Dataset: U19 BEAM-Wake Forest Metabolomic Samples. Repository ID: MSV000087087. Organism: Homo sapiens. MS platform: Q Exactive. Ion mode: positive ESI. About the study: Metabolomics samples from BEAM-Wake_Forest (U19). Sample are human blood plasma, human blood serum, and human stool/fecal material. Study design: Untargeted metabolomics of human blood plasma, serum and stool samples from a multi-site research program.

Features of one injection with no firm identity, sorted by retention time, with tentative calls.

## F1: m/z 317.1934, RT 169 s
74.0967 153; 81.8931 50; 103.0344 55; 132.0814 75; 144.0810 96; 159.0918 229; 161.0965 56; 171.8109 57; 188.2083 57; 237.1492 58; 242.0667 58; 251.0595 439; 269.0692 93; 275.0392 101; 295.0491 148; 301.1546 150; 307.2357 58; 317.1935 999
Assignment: Composition C14H30NaO6+; not identified further. This ion alone may not settle the call. Much of the strong signal is not assigned to this ion.

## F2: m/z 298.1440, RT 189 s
73.9819 29; 85.0285 175 <C4H5O2+>; 97.0702 29; 100.0686 33; 101.0030 31; 109.1015 38; 110.0967 40 <C7H12N+>; 137.0969 37; 154.0866 133 <C8H12NO2+>; 155.0943 999; 156.0974 60; 171.9913 28; 177.9924 47; 196.0029 33; 197.0398 48; 215.0503 35; 246.8859 44; 298.1447 91 <C18H20NO3+ (precursor)>
Assignment: Tentative composition C18H20NO3+.

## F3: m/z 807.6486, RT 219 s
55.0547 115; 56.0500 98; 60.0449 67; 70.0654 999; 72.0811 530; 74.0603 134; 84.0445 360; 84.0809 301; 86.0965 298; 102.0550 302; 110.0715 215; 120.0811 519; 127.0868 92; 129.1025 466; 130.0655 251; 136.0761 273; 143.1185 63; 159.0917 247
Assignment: Fragments with one fitting formula: 159.0917 C10H11N2+, 143.1185 C7H15N2O+, 136.0761 C8H10NO+, 130.0655 C9H8N+, 129.1025 C6H13N2O+, 127.0868 C6H11N2O+, 120.0811 C8H10N+, 110.0715 C5H8N3+, 102.0550 C4H8NO2+, 86.0965 C5H12N+, 84.0809 C5H10N+, 84.0445 C4H6NO+, 74.0603 C3H8NO+, 72.0811 C4H10N+, 70.0654 C4H8N+, 60.0449 C2H6NO+, 56.0500 C3H6N+, 55.0547 C4H7+.
